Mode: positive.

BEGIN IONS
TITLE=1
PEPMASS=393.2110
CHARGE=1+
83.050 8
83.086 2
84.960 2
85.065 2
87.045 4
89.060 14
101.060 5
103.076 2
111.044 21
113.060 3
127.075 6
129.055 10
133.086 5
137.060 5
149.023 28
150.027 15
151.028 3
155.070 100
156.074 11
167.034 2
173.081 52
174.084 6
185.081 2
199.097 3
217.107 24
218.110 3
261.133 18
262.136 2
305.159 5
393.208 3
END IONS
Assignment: C18H33O9+; most likely C18H32O9 as [M+H]+. No structure assigned. (p = 0.90). Retention 3.3 min.
Annotated peaks: m/z 305.159 C14H25O7+ loss of C4H8O2; m/z 261.133 C12H21O6+; m/z 217.107 C10H17O5+; m/z 173.081 C8H13O4+; m/z 149.023 C8H5O3+; m/z 137.060 C8H9O2+; m/z 129.055 C6H9O3+; m/z 127.075 C7H11O2+; m/z 111.044 C6H7O2+; m/z 101.060 C5H9O2+; m/z 89.060 C4H9O2+; m/z 87.045 C4H7O2+; m/z 83.050 C5H7O+

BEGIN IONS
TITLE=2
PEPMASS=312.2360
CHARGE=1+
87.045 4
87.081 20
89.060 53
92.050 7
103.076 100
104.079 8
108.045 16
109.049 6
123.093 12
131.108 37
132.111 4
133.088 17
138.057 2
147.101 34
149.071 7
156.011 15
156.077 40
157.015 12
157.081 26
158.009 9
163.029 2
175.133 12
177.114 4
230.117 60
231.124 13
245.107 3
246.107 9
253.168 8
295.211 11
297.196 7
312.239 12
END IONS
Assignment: C14H34NO6+; most likely C14H30O6 as [M+NH4]+. No structure assigned. Likely class: Organooxygen compounds. This scan alone may not settle the call. (p = 0.86). Retention 3.3 min.
Ranked candidates for C14H30O6 [M+NH4]+: CCCOCCOCCOCCOCCOCCOC: 21%; COCCOCCOCCOCCOCCOC(C)C: 5%; not listed: 74%
Annotated peaks: m/z 312.239 C14H34NO6+ precursor; m/z 295.211 C14H31O6+ loss of NH3; m/z 253.168 C11H25O6+ loss of C3H9N; m/z 147.101 C7H15O3+; m/z 131.108 C7H15O2+; m/z 103.076 C5H11O2+; m/z 89.060 C4H9O2+; m/z 87.081 C5H11O+; m/z 87.045 C4H7O2+

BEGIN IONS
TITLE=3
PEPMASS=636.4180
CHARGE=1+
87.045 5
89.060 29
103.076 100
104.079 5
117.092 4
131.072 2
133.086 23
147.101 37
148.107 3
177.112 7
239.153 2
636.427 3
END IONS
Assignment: C28H62NO14+; most likely C28H58O14 as [M+NH4]+. No structure assigned. Likely class: Organooxygen compounds. (p = 0.87). Retention 3.3 min.
Ranked candidates for C28H58O14 [M+NH4]+: COCCOCCOCCOCCOCCOCCOCCOCCOCCOCCOCCOCCOCCOC: 49%; not listed: 51%
Annotated peaks: m/z 636.427 C28H62NO14+ precursor; m/z 177.112 C8H17O4+; m/z 147.101 C7H15O3+; m/z 117.092 C6H13O2+; m/z 103.076 C5H11O2+; m/z 89.060 C4H9O2+; m/z 87.045 C4H7O2+

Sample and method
Sample origin: Homo sapiens
Acquired on: Q Exactive
Preparation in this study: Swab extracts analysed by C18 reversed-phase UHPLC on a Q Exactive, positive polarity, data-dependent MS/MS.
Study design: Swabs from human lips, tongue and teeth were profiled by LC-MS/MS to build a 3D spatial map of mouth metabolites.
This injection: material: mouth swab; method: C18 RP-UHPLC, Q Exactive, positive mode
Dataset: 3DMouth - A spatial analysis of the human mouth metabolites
